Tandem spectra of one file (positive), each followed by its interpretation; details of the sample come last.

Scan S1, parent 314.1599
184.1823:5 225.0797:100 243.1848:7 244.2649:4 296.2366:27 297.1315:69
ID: Tentative composition C15H24NO6+. tR 222 s.

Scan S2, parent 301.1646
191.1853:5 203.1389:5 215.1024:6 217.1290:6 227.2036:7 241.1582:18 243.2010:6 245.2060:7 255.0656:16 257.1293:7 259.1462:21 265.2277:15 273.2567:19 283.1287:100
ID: Tentative composition C15H25O6+. This ion alone may not settle the call. tR 224 s.

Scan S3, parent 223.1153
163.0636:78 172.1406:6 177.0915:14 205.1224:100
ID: The ion is C13H19OS+. A better scan would help confirm this. Some main peaks are unassigned, so the spectrum may be mixed. tR 229 s.

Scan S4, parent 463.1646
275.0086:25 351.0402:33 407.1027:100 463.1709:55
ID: Mass differences fit C4H8 to 407.1027. Ranked ion formulas (unconfirmed): C21H27N4O6S+, score 0.16. tR 229 s.

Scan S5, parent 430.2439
123.1171:16[C9H15+] 159.0655:5[C7H11O4+] 176.0921:6[C7H14NO4+] 216.1235:100[C10H18NO4+] 242.1393:5[C12H20NO4+] 430.2441:32[C21H36NO8+ precursor]
ID: Likely COC(=O)CCC(=O)OCCN1C(C)(C)CC(OC(=O)CCC(=O)OC)CC1(C)C (C21H35NO8, [M+H]+). Class: Carboxylic acids and derivatives. (p = 0.77). tR 235 s.
Chance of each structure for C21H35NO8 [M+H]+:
- 0.77 COC(=O)CCC(=O)OCCN1C(C)(C)CC(OC(=O)CCC(=O)OC)CC1(C)C
- 0.23 other

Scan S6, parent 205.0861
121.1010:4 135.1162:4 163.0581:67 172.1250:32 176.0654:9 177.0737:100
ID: Tentative composition C12H13O3+. A better scan would help confirm this. tR 237 s.

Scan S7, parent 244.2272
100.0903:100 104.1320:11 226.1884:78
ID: Tentative composition C14H30NO2+. Some main peaks are unassigned, so the spectrum may be mixed. tR 246 s.

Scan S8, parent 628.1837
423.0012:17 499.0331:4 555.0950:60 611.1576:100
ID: Mass differences fit NH3 to 611.1576. Ranked ion formulas (unconfirmed): C22H34N3O18+, score 0.56; C34H30NO11+, score 0.19; C25H35NNaO16+, score 0.13. Under C22H34N3O18+: fragment formulas: 611.1576 C22H31N2O18+, 555.0950 C18H23N2O18+, 499.0331 C14H15N2O18+, 423.0012 C8H11N2O18+. tR 248 s.

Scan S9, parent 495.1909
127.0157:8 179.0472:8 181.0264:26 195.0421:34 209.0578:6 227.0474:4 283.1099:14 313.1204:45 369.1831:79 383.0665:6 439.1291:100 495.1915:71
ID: Mass differences fit C4H8 to 439.1291. Ranked ion formulas (unconfirmed): C21H37O9P2+, score 0.21. tR 249 s.

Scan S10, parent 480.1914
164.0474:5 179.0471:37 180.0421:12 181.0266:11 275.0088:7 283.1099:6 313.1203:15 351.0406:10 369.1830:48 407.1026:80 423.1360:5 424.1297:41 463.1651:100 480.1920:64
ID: Mass differences fit NH3 to 463.1651, C4H8 to 424.1297. Ranked ion formulas (unconfirmed): C29H26N3O4+, score 0.55. Under C29H26N3O4+: main product ions: 463.1651 C29H23N2O4+, 424.1297 C25H18N3O4+, 423.1360 C26H19N2O4+, 407.1026 C25H15N2O4+, 369.1830 C26H25O2+. tR 255 s.

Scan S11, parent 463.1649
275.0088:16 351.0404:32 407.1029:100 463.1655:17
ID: Mass differences fit C4H8 to 407.1029. Ranked ion formulas (unconfirmed): C21H27N4O6S+, score 0.16. tR 263 s.

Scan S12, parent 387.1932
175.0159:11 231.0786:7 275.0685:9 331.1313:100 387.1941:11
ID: Mass differences fit C4H8 to 331.1313. Ranked ion formulas (unconfirmed): C19H32O6P+, score 0.39. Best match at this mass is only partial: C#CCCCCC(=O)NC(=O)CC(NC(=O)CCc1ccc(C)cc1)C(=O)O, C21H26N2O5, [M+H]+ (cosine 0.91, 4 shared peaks). tR 277 s.

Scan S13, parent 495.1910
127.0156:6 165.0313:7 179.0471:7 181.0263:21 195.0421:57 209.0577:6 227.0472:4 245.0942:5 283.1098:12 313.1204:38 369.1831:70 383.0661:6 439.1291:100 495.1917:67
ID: Mass differences fit C4H8 to 439.1291. Ranked ion formulas (unconfirmed): C21H37O9P2+, score 0.21. tR 278 s.

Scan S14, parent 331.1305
101.0598:6[C5H9O2+] 175.0159:62[C6H8O4P+] 227.0475:6[C10H12O4P+] 231.0786:19[C10H16O4P+] 275.0686:18[C11H16O6P+ loss of C4H8] 331.1314:100[C15H24O6P+ precursor]
ID: Tentative composition C15H24O6P+. (p = 0.50). tR 279 s.
Chance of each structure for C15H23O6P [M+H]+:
- 0.15 CCCCOP(=O)(OCC1(CO)COC1)Oc1ccccc1 (in silico)
- 0.85 other

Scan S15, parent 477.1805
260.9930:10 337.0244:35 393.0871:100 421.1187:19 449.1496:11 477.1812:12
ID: Mass differences fit C2H4 to 449.1496, C4H8 to 421.1187. Ranked ion formulas (unconfirmed): C21H33O10S+, score 0.24. tR 282 s.

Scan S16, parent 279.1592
149.0237:100[C8H5O3+] 223.0755:8 251.0702:4
ID: [M+H]+ of C16H22O4; a weak lead is Dibutyl phthalate, CCCCOC(=O)c1ccccc1C(=O)OCCCC or something close to it. (p = 0.51). tR 283 s.
Chance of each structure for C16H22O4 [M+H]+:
- 0.51 Dibutyl phthalate, CCCCOC(=O)c1ccccc1C(=O)OCCCC
- 0.07 Diisobutyl phthalate, CC(C)COC(=O)c1ccccc1C(=O)OCC(C)C
- 0.05 MEHP, CCCCC(CC)COC(=O)c1ccccc1C(=O)O
- 0.37 other

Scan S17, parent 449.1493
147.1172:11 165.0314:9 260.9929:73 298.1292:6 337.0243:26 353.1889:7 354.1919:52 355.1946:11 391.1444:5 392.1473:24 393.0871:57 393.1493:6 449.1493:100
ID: Mass differences fit C4H8 to 393.0871. By mass alone: 147.1172 C11H15+. tR 289 s.

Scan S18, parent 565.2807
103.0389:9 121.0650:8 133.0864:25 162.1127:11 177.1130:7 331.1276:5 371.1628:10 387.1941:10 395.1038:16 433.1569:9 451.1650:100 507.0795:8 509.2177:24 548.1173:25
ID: Mass differences fit C4H8 to 509.2177. By mass alone: 103.0389 C4H7O3+. tR 293 s.

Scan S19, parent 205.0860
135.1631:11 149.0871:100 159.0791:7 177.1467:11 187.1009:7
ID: Tentative composition C12H13O3+. A better scan would help confirm this. Some main peaks are unassigned, so the spectrum may be mixed. tR 299 s.

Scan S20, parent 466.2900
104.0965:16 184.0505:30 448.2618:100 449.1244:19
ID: Tentative composition C22H45NO7P+. A better scan would help confirm this. (p = 0.72). tR 311 s.

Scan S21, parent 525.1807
147.1172:4[C11H15+] 239.0473:5[C11H12O4P+] 337.0243:40[C11H15O8P2+] 413.0554:37[C17H19O8P2+] 469.1186:100[C21H27O8P2+ loss of C4H8] 525.1821:31[C25H35O8P2+ precursor]
ID: Tentative composition C25H35O8P2+. (p = 0.67). tR 316 s.
Chance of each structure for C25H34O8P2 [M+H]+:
- 0.13 CC(C)(C)c1ccc(OP2(=O)OCC3(COP(=O)(Oc4ccccc4)OC3)CO2)c(C(C)(C)C)c1 (in silico)
- 0.87 other

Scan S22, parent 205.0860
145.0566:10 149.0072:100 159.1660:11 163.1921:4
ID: Tentative composition C12H13O3+. A better scan would help confirm this. Some main peaks are unassigned, so the spectrum may be mixed. tR 320 s.

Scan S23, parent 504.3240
217.0992:6[C10H18O3P+] 319.1092:6[C17H20O4P+] 375.1726:100[C21H28O4P+] 431.2354:70[C25H36O4P+ loss of C4H11N] 448.1736:5 487.2979:20[C29H44O4P+ loss of NH3]
ID: Tentative composition C29H47NO4P+. (p = 0.59). tR 325 s.
Chance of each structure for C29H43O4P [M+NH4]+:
- 0.47 CC(C)(C)c1cc2c(c(C(C)(C)C)c1)OP(=O)(O)Oc1c(cc(C(C)(C)C)cc1C(C)(C)C)C2
- 0.53 other

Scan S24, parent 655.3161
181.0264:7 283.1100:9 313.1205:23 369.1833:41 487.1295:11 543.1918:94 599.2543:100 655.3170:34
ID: Mass differences fit C4H8 to 599.2543. Ranked ion formulas (unconfirmed): C40H44N2NaO5+, score 0.27. tR 346 s.

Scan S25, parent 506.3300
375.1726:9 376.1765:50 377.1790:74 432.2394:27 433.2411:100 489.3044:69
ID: Mass differences fit NH3 to 489.3044. Ranked ion formulas (unconfirmed): C25H48NO9+, score 0.37. tR 356 s.

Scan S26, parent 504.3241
319.1103:5[C17H20O4P+] 375.1726:100[C21H28O4P+] 431.2355:72[C25H36O4P+ loss of C4H11N] 487.2981:22[C29H44O4P+ loss of NH3]
ID: Tentatively CC(C)(C)c1cc2c(c(C(C)(C)C)c1)OP(=O)(O)Oc1c(cc(C(C)(C)C)cc1C(C)(C)C)C2 (C29H43O4P, [M+NH4]+). (p = 0.62). tR 362 s.
Chance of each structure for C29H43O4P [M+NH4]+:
- 0.62 CC(C)(C)c1cc2c(c(C(C)(C)C)c1)OP(=O)(O)Oc1c(cc(C(C)(C)C)cc1C(C)(C)C)C2
- 0.38 other

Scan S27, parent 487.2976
319.1101:19[C17H20O4P+] 375.1728:100[C21H28O4P+] 431.2358:15[C25H36O4P+ loss of C4H8]
ID: Tentatively CC(C)(C)c1cc2c(c(C(C)(C)C)c1)OP(=O)(O)Oc1c(cc(C(C)(C)C)cc1C(C)(C)C)C2 (C29H43O4P, [M+H]+). Class: Organic phosphoric acids and derivatives. (p = 0.54). tR 362 s.
Chance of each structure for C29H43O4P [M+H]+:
- 0.54 CC(C)(C)c1cc2c(c(C(C)(C)C)c1)OP(=O)(O)Oc1c(cc(C(C)(C)C)cc1C(C)(C)C)C2
- 0.04 CC(C)(C)c1ccc2c(C(C)(C)C)c1Cc1c(C(C)(C)C)ccc(c1C(C)(C)C)OP(=O)(O)O2
- 0.04 COP1(=O)Oc2c(cc(C(C)(C)C)cc2C(C)(C)C)-c2cc(C(C)(C)C)cc(C(C)(C)C)c2O1
- 0.04 CC(C)(C)c1cc2c(c(C(C)(C)C)c1)Cc1c(cc(C(C)(C)C)cc1C(C)(C)C)OP(=O)(O)O2
- 0.34 other

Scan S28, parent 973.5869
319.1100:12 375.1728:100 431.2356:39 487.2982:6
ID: Tentative composition C58H87O8P2+. (p = 0.83). tR 364 s.
Chance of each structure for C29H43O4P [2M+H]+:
- 0.30 CC(C)(C)c1cc2c(c(C(C)(C)C)c1)OP(=O)(O)Oc1c(cc(C(C)(C)C)cc1C(C)(C)C)C2
- 0.70 other

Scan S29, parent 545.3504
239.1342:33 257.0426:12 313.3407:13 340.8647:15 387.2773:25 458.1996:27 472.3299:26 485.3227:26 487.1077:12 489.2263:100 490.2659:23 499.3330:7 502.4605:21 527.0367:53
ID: Tentative composition C31H50N2O4P+. This ion alone may not settle the call. Some main peaks are unassigned, so the spectrum may be mixed. tR 371 s.

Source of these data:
Species: Homo sapiens
MS platform: LTQ Velos ETD
Study design: Cerebrospinal fluid from patients with undiagnosed diseases, their relatives and a reference population of people with no known metabolic disease was analysed by lipidomics and metabolomics. Each patient is compared against the reference population to find outlying metabolites and lipids.
Sample: clinical group: reference population, no known metabolic disease; method: LC-MS/MS lipidomics, positive mode; material: cerebrospinal fluid
Study: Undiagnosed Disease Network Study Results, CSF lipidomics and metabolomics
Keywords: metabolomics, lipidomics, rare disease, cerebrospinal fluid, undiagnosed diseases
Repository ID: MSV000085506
